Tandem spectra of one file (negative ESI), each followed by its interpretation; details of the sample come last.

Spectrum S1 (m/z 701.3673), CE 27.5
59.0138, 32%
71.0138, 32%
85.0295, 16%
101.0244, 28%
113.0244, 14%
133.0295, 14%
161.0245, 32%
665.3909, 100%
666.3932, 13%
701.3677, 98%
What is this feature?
Precursor loses HCl to 665.3909. By mass alone: 101.0244 C4H5O3-, 71.0138 C3H3O2-, 59.0138 C2H3O2-. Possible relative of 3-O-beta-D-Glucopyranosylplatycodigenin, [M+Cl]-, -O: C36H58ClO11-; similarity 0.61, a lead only.

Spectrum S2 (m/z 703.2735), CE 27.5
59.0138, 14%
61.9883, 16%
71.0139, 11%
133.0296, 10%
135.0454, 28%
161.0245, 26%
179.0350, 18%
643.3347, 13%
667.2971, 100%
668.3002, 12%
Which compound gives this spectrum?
Precursor loses HCl to 667.2971. By mass alone: 71.0139 C3H3O2-, 59.0138 C2H3O2-.

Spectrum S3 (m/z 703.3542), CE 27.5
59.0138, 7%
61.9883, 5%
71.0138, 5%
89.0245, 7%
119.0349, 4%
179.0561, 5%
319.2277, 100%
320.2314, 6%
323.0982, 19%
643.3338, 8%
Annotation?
Fragments: 643.3338 C32H51O13-, 323.0982 C12H19O10-, 319.2277 C20H31O3-, 89.0245 C3H5O3-, 71.0138 C3H3O2-, 59.0138 C2H3O2-. Ion formula probably C34H55O15-. Confidence 0.85.

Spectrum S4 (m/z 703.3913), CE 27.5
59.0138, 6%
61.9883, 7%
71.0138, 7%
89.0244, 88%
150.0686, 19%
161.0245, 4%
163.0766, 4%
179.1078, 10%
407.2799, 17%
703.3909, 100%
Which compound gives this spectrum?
Ranked ion formulas (unconfirmed): C35H59O14- 0.89. Under C35H59O14-: assigned ions: 407.2799 C24H39O5-, 179.1078 C11H15O2-, 163.0766 C10H11O2-, 89.0244 C3H5O3-, 71.0138 C3H3O2-, 59.0138 C2H3O2-.

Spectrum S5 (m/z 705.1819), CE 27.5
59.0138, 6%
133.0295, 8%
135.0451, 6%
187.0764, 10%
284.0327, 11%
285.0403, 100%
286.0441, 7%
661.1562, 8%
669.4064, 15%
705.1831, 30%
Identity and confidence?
Main product ions: 285.0403 C15H9O6-, 187.0764 C12H11O2-. C36H33O15-; most likely C36H34O15 as [M-H]-. No structure assigned. Confidence 0.75.

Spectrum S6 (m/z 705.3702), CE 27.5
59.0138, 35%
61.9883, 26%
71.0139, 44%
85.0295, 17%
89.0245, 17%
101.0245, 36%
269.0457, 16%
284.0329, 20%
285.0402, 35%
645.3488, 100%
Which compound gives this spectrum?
Precursor loses C2H4O2 to 645.3488. Ion formula probably C34H57O15-. Confidence 0.69.

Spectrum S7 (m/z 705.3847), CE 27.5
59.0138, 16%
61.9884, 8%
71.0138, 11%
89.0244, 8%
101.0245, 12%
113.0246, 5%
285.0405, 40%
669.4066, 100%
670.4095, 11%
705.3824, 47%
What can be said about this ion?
By mass alone: 101.0245 C4H5O3-, 71.0138 C3H3O2-, 59.0138 C2H3O2-.

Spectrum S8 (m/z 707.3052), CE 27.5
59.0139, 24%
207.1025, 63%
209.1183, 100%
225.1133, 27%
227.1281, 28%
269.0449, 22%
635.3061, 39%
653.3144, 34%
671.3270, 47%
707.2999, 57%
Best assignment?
By mass alone: 59.0139 C2H3O2-.

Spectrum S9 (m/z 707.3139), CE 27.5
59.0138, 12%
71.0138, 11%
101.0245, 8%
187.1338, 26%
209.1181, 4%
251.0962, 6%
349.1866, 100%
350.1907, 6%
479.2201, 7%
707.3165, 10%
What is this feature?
Fragment formulas: 349.1866 C16H29O8-, 187.1338 C10H19O3-, 71.0138 C3H3O2-, 59.0138 C2H3O2-. Ion formula probably C32H51O17-. Confidence 0.58.

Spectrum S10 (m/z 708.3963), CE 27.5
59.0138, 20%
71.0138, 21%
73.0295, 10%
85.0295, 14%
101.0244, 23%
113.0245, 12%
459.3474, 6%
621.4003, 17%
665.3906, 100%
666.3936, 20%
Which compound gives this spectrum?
Precursor loses HNCO to 665.3906. Peaks explained: 665.3906 C36H57O11-, 101.0244 C4H5O3-. Ion formula probably C37H58NO12-. Confidence 0.67.

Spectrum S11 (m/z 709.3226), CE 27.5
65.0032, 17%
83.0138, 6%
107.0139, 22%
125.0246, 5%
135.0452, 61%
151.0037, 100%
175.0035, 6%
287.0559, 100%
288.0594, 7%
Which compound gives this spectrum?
Ranked ion formulas (unconfirmed): C39H49O12- 0.80. The first would be C39H50O12 as [M-H]-. Under C39H49O12-: assigned ions: 287.0559 C15H11O6-, 135.0452 C8H7O2-.

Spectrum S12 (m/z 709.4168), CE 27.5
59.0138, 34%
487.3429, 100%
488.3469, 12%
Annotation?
Assigned ions: 487.3429 C30H47O5-, 59.0138 C2H3O2-. [M+CH3COO]- of C36H58O10; a weak lead is Rosamultin, CC1CCC2(C(=O)OC3OC(CO)C(O)C(O)C3O)CCC3(C)C(=CCC4C5(C)CC(O)C(O)C(C)(C)C5CCC43C)C2C1(C)O or something close to it. Class: Prenol lipids. Confidence 0.66.
Candidates for C36H58O10 [M+CH3COO]-, with the chance of each: Pedunculoside, CC1CCC2(C(=O)OC3OC(CO)C(O)C(O)C3O)CCC3(C)C(=CCC4C5(C)CCC(O)C(C)(CO)C5CCC43C)C2C1(C)O: 19% | Arjunglucoside II, CC1(C)CCC2(C(=O)OC3OC(CO)C(O)C(O)C3O)CCC3(C)C(=CCC4C5(C)CC(O)C(O)C(C)(CO)C5CCC43C)C2C1: 17% | Rosamultin, CC1CCC2(C(=O)OC3OC(CO)C(O)C(O)C3O)CCC3(C)C(=CCC4C5(C)CC(O)C(O)C(C)(C)C5CCC43C)C2C1(C)O: 9% | CC1(C)CCC2(C(=O)OC3OC(CO)C(O)C(O)C3O)CCC3(C)C(=CCC4C5(C)CC(O)C(O)C(C)(C)C5CCC43C)C2C1O: 6% | CC1(C)CCC2(C(=O)OC3OC(CO)C(O)C(O)C3O)CCC3(C)C(=CCC4C5(C)CCC(O)C(C)(CO)C5CCC43C)C2C1O: 3% | other: 46%

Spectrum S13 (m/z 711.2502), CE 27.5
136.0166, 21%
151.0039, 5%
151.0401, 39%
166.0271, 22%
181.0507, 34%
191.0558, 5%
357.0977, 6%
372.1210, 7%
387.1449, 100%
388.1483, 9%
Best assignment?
Precursor loses C12H20O10 to 387.1449. Fragments: 387.1449 C21H23O7-, 357.0977 C19H17O7-, 181.0507 C9H9O4-, 151.0401 C8H7O3-. [M-H]- of C33H44O17; a weak lead is COc1ccc(C2OCC3C(c4cc(OC)c(OC5OC(CO)C(O)C(O)C5O)c(OC)c4)OCC23)cc1OC1OC(CO)C(O)C(O)C1O or something close to it. Class: Lignan glycosides. Confidence 0.53.
Candidates for C33H44O17 [M-H]-, with the chance of each: Medioresinol Di-O-, COc1cc(C2OCC3C(c4cc(OC)c(OC5OC(CO)C(O)C(O)C5O)c(OC)c4)OCC23)ccc1OC1OC(CO)C(O)C(O)C1O: 7% | COc1ccc(C2OCC3C(c4cc(OC)c(OC5OC(CO)C(O)C(O)C5O)c(OC)c4)OCC23)cc1OC1OC(CO)C(O)C(O)C1O: 6% | COc1cc(C2OCC3C(c4cc(OC)c(OC5OC(CO)C(O)C(O)C5OC5OC(CO)C(O)C(O)C5O)c(OC)c4)OCC23)ccc1O (in silico): 3% | other: 84%

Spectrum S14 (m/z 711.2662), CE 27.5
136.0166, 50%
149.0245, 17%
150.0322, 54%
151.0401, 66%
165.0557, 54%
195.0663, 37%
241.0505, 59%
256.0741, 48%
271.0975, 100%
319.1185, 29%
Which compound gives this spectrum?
Main product ions: 319.1185 C17H19O6-, 271.0975 C16H15O4-, 241.0505 C14H9O4-, 195.0663 C10H11O4-, 165.0557 C9H9O3-, 151.0401 C8H7O3-. C37H43O14-; most likely C37H44O14 as [M-H]-. No structure assigned. Confidence 0.83.
Candidates for C37H44O14 [M-H]-, with the chance of each: COc1cc(C(O)C(CO)Oc2ccc(C(O)C(CO)Oc3ccc(C(O)C(CO)c4ccc(O)c(OC)c4)cc3OC)cc2OC)ccc1O: 20% | COc1cc(C(O)C(CO)Oc2ccc(C(O)C(CO)Oc3ccc(C(O)C(CO)Oc4ccccc4OC)cc3OC)cc2OC)ccc1O: 8% | other: 72%

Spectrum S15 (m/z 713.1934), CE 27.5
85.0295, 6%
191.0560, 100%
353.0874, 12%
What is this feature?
Fragment formulas: 191.0560 C7H11O6-, 85.0295 C4H5O2-. Ion formula probably C31H37O19-. Confidence 0.58.

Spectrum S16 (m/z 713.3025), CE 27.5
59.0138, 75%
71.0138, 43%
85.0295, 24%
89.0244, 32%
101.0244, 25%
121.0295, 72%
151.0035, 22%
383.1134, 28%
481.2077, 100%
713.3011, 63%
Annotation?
Fragment formulas: 481.2077 C24H33O10-, 121.0295 C7H5O2-, 59.0138 C2H3O2-. Ion formula probably C34H49O16-. Confidence 0.89.

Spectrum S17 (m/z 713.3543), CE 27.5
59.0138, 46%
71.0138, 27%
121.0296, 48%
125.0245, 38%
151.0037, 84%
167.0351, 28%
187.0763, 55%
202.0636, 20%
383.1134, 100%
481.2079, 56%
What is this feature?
Ion formula probably C39H53O12-. Confidence 0.60.

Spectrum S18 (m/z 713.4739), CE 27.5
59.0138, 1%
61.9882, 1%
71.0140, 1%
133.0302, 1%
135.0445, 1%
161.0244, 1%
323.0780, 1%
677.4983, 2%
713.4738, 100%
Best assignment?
Precursor loses HCl to 677.4983. By mass alone: 71.0140 C3H3O2-, 59.0138 C2H3O2-.

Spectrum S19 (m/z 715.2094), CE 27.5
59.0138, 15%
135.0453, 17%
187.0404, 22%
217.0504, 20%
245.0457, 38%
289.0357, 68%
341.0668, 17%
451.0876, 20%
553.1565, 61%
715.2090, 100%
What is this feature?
Precursor loses C6H10O5 to 553.1565. Fragments: 553.1565 C25H29O14-, 289.0357 C14H9O7-, 245.0457 C13H9O5-, 187.0404 C11H7O3-. C31H39O19-; most likely C31H40O19 as [M-H]-. No structure assigned. Confidence 0.76.

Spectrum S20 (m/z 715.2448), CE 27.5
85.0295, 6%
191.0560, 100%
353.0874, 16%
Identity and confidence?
Assigned ions: 191.0560 C7H11O6-, 85.0295 C4H5O2-. C32H43O18-; most likely C32H44O18 as [M-H]-. No structure assigned. Confidence 0.73.

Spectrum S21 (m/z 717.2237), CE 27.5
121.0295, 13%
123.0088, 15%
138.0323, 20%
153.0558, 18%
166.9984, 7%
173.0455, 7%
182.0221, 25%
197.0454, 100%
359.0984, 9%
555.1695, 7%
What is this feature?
Ion formula probably C31H41O19-. Confidence 0.58.

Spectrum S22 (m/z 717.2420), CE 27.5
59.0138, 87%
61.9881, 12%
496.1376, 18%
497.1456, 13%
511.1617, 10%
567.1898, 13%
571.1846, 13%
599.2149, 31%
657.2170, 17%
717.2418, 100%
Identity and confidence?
Precursor loses C6H10O4 to 571.1846. By mass alone: 59.0138 C2H3O2-. Ranked ion formulas (unconfirmed): C36H37N4O12- 0.10.

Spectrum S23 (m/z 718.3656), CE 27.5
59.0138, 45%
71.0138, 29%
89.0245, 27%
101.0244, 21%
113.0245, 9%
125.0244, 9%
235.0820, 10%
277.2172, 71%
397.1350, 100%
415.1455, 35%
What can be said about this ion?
Ranked ion formulas (unconfirmed): C34H56NO15- 0.88. Under C34H56NO15-: main product ions: 397.1350 C15H25O12-, 277.2172 C18H29O2-.

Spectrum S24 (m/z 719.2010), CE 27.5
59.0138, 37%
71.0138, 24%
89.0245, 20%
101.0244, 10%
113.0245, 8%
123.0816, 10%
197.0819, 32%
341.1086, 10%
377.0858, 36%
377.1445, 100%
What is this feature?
By mass alone: 89.0245 C3H5O3-, 71.0138 C3H3O2-, 59.0138 C2H3O2-. Often a marker: 89.0245 (lactate); isomers are possible. Ranked ion formulas (unconfirmed): C34H39O15S- 0.75. The first would be C34H40O15S as [M-H]-.

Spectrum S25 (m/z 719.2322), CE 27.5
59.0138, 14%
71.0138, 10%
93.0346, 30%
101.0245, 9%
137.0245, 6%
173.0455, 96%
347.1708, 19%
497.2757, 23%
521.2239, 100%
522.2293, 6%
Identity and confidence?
By mass alone: 93.0346 C6H5O-, 71.0138 C3H3O2-, 59.0138 C2H3O2-. Often a marker: 93.0346 (phenolate); isomers are possible.

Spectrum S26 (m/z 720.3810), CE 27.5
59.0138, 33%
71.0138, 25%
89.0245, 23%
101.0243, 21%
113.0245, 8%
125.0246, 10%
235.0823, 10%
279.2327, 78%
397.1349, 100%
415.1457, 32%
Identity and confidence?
By mass alone: 89.0245 C3H5O3-, 71.0138 C3H3O2-, 59.0138 C2H3O2-. Often a marker: 89.0245 (lactate); isomers are possible.

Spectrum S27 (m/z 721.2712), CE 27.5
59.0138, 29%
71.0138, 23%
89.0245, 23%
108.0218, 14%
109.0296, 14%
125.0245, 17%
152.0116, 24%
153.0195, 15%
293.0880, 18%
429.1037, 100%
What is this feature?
Assigned ions: 429.1037 C18H21O12-, 59.0138 C2H3O2-. Ion formula probably C35H45O16-. Confidence 0.56.

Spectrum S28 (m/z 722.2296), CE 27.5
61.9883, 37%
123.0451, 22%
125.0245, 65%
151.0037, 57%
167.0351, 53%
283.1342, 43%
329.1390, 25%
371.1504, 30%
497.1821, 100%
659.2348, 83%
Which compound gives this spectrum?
By mass alone: 125.0245 C6H5O3-, 123.0451 C7H7O2-.

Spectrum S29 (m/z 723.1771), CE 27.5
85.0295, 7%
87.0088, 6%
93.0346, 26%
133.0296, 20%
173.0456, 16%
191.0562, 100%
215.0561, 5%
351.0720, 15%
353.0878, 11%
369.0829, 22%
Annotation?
[M-H]- of C32H36O19; a weak lead is O=C(C=Cc1ccc(OC(C(=O)OC2CC(O)(C(=O)O)CC(O)C2O)C(O)c2ccc(O)c(O)c2)c(O)c1)OC1CC(O)(C(=O)O)CC(O)C1O or something close to it. Class: Organooxygen compounds. Confidence 0.51.
Candidates for C32H36O19 [M-H]-, with the chance of each: O=C(C=Cc1ccc(OC(C(=O)OC2CC(O)(C(=O)O)CC(O)C2O)C(O)c2ccc(O)c(O)c2)c(O)c1)OC1CC(O)(C(=O)O)CC(O)C1O: 24% | other: 76%

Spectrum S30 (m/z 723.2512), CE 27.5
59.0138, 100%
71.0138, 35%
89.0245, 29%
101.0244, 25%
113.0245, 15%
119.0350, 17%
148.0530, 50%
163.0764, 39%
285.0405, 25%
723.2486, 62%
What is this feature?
Fragment formulas: 163.0764 C10H11O2-, 89.0245 C3H5O3-, 71.0138 C3H3O2-, 59.0138 C2H3O2-. [M-H]- of C34H44O17; a weak lead is C=CCc1ccc(OC2OC(COC(=O)CC3CC4C(=COC(OC5OC(CO)C(O)C(O)C5O)C4C=C)C(=O)O3)C(O)C(O)C2O)c(OC)c1 or something close to it. Confidence 0.50.
Candidates for C34H44O17 [M-H]-, with the chance of each: C=CCc1ccc(OC2OC(COC(=O)CC3CC4C(=COC(OC5OC(CO)C(O)C(O)C5O)C4C=C)C(=O)O3)C(O)C(O)C2O)c(OC)c1: 26% | other: 74%
